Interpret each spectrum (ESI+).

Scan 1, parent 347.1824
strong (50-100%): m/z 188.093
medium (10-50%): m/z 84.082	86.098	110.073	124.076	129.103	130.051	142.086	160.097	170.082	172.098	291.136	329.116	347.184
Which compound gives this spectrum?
Small ions: 130.051 C5H8NO3+, 84.082 C5H10N+. Retention 171 s.

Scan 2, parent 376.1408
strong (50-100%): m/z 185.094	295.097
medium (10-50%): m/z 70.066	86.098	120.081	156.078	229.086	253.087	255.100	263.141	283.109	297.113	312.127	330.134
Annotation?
Precursor loses CH2O2 + H2O to 312.127. Small ions: 156.078 C6H10N3O2+, 86.098 C5H12N+, 70.066 C4H8N+. Retention 177 s.

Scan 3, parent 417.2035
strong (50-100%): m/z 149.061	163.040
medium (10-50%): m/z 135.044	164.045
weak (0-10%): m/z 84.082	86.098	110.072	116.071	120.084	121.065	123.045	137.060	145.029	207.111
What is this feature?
Small ions: 123.045 C7H7O2+, 110.072 C5H8N3+, 86.098 C5H12N+. Retention 183 s.

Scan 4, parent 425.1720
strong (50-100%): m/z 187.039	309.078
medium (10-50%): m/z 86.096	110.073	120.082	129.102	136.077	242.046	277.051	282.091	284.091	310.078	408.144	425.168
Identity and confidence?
Small ions: 120.082 C8H10N+. Tentative formulas, best first: C15H29N4O8S+ (score 0.41, explains 82%). Retention 184 s.

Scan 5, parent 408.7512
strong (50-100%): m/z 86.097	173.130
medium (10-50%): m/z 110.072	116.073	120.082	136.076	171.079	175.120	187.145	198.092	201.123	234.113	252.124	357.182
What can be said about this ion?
Small ions: 120.082 C8H10N+, 110.072 C5H8N3+, 86.097 C5H12N+. Retention 186 s.

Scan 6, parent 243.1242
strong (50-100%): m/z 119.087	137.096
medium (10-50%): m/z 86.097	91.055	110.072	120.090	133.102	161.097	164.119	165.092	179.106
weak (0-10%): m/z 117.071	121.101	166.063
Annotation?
Small ions: 164.119 C9H14N3+, 133.102 C10H13+, 119.087 C9H11+, 110.072 C5H8N3+, 91.055 C7H7+, 86.097 C5H12N+. Retention 195 s.

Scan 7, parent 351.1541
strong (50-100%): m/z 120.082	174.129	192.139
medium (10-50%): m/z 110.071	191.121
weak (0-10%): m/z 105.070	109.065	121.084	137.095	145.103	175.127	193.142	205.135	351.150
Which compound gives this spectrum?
Small ions: 174.129 C12H16N+, 145.103 C11H13+, 120.082 C8H10N+, 110.071 C5H8N3+, 105.070 C8H9+. Retention 206 s.

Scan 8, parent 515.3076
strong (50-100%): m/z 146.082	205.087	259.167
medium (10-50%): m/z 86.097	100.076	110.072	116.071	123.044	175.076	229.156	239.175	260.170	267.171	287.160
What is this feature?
Small ions: 146.082 C6H12NO3+, 116.071 C5H10NO2+, 110.072 C5H8N3+, 86.097 C5H12N+. Retention 209 s.

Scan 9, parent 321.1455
strong (50-100%): m/z 162.057 [C9H8NO2+ (loss of C7H13NO3)]
medium (10-50%): m/z 107.049	123.046 [C7H7O2+ (loss of C9H14N2O3)]	146.060 [C9H8NO+ (loss of C7H13NO4)]	163.060	180.012
weak (0-10%): m/z 86.097 [C5H12N+]	109.101 [C8H13+]	119.085	120.082 [C8H10N+]	171.113 [C8H15N2O2+ (loss of C8H6O3)]	180.101	258.114 [C15H16NO3+ (loss of CH5NO2)]	285.125 [C16H17N2O3+ (loss of 2 H2O)]
Annotation?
Likely formula C16H20N2O5 ([M+H]+, ion C16H21N2O5+). Likely class: Carboxylic acids and derivatives. Retention 220 s.

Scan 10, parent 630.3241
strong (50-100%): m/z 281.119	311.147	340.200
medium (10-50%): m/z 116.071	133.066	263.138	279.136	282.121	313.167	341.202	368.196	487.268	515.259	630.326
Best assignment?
Small ions: 116.071 C5H10NO2+. Retention 221 s.

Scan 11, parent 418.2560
strong (50-100%): m/z 100.077 [C5H10NO+]	259.166 [C12H23N2O4+ (loss of C7H13NO3)]
medium (10-50%): m/z 86.098 [C5H12N+]	132.102 [C6H14NO2+]	158.119 [C8H16NO2+]	169.134 [C9H17N2O+]	195.151 [C11H19N2O+]	213.160	215.140 [C10H19N2O3+]	241.155 [C12H21N2O3+ (loss of C7H15NO4)]	260.168
weak (0-10%): m/z 116.072 [C5H10NO2+]	120.082 [C8H10N+]	418.256 [C19H36N3O7+ precursor]
What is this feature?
Tentative composition C19H36N3O7+. Retention 225 s.

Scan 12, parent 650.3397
strong (50-100%): m/z 247.131 [C10H19N2O5+]	250.131	360.215 [C16H30N3O6+]
medium (10-50%): m/z 100.076 [C5H10NO+]	116.072 [C5H10NO2+]	120.081 [C8H10N+]	213.161 [C11H21N2O2+]	263.140 [C14H19N2O3+]	274.140 [C11H20N3O5+]	342.202 [C11H28N5O7+]	363.214	388.208	389.215 [C14H33N2O10+]	391.206 [C12H31N4O10+]
Which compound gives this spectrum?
Likely formula C31H47N5O10 ([M+H]+, ion C31H48N5O10+). Likely class: Carboxylic acids and derivatives. Retention 226 s.

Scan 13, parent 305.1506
strong (50-100%): m/z 146.062 [C9H8NO+ (loss of C7H13NO3)]	180.103 [C10H14NO2+ (loss of C6H7NO2)]
medium (10-50%): m/z 86.097 [C5H12N+]	109.065 [C7H9O+ (loss of C9H12N2O3)]	120.081 [C8H10N+ (loss of C8H11NO4)]	124.078	133.063	138.090	147.065	157.103 [C12H13+ (loss of C4H8N2O4)]	174.058	181.108
weak (0-10%): m/z 128.049	145.104
Identity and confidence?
Tentative composition C16H21N2O4+. Likely class: Carboxylic acids and derivatives. Retention 240 s.

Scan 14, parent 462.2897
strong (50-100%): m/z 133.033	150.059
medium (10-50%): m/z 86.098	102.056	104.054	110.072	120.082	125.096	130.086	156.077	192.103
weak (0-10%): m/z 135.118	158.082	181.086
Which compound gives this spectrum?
Small ions: 156.077 C6H10N3O2+, 135.118 C10H15+, 120.082 C8H10N+, 110.072 C5H8N3+, 102.056 C4H8NO2+. Retention 242 s.

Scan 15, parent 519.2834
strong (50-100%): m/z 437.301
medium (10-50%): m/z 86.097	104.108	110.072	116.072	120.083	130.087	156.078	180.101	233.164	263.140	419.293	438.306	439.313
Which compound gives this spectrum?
Small ions: 116.072 C5H10NO2+, 104.108 C5H14NO+, 86.097 C5H12N+. Retention 247 s.

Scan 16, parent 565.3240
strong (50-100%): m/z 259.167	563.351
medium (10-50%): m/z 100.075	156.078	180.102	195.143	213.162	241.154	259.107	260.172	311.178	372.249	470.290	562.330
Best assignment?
Not annotated. Retention 265 s.

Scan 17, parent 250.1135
strong (50-100%): m/z 134.049	182.050 [C6H8N5S+ (loss of C5H8)]
medium (10-50%): m/z 165.024 [C6H5N4S+ (loss of C5H11N)]	183.050	184.049
weak (0-10%): m/z 105.070 [C8H9+ (loss of C3H7N5S)]	107.086 [C8H11+ (loss of C3H5N5S)]	109.067	119.085	123.082	135.050	135.120	167.028	194.052 [C7H8N5S+ (loss of C4H8)]
Best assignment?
Tentative composition C11H16N5S+. This scan alone may not settle the call. Retention 278 s.
Possible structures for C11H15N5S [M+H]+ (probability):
0.26 N-(3-methylbut-2-enyl)-2-methylsulfanyl-7H-purin-6-amine, CSc1nc(NCC=C(C)C)c2[nH]cnc2n1
0.74 not listed

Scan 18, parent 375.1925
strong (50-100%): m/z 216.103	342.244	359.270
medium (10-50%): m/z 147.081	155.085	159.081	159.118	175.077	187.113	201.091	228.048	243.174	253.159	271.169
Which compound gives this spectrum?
Small ions: 159.118 C12H15+. Retention 279 s.

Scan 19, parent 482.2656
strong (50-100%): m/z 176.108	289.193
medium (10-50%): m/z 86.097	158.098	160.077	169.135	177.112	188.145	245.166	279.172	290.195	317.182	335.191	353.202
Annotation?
Small ions: 158.098 C11H12N+, 86.097 C5H12N+. Retention 311 s.

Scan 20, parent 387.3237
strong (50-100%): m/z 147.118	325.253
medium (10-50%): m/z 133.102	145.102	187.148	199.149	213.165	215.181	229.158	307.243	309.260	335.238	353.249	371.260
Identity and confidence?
Small ions: 147.118 C11H15+, 145.102 C11H13+, 133.102 C10H13+. Retention 348 s.

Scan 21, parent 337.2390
strong (50-100%): m/z 123.045 [C7H7O2+]
medium (10-50%): m/z 124.049	305.211	319.196
weak (0-10%): m/z 81.072	97.103	109.103	137.060 [C8H9O2+]	149.062	151.077	163.075	243.090	277.215	335.186
What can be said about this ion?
Tentative composition C20H33O4+. Retention 408 s.
Possible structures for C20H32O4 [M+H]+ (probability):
0.14 COC(=O)CCCCCCCCCCCCc1cc(O)cc(O)c1 (in silico)
0.86 not listed

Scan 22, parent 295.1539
strong (50-100%): m/z 179.069 [C8H12NaO3+ (loss of C6H12O2)]	237.111 [C11H18NaO4+ (loss of C3H6O)]
medium (10-50%): m/z 123.043 [C5H8NaO2+ (loss of C9H16O3)]	123.082 [C8H11O+ (loss of C6H13NaO4)]	137.098 [C9H13O+ (loss of C5H11NaO4)]	183.064 [C7H12NaO4+ (loss of C7H12O)]	195.102	207.103 [C12H15O3+ (loss of C2H9NaO2)]	221.115	223.096 [C10H16NaO4+ (loss of C4H8O)]	235.097 [C11H16NaO4+ (loss of C3H8O)]	235.131	293.136	295.153 [C14H24NaO5+ precursor]
Best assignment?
Tentative composition C14H24NaO5+. This scan alone may not settle the call. Retention 620 s.

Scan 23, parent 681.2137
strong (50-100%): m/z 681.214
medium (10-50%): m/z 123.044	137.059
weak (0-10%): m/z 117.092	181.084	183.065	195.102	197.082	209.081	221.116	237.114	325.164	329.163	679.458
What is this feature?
Small ions: 117.092 C6H13O2+. Retention 625 s.

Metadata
Sample origin: Mus musculus
Mass spectrometer: maXis
Preparation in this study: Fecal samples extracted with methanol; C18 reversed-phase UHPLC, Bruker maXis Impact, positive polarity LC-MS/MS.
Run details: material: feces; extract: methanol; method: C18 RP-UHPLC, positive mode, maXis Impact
Dataset: SEED Mouse Fecal
Repository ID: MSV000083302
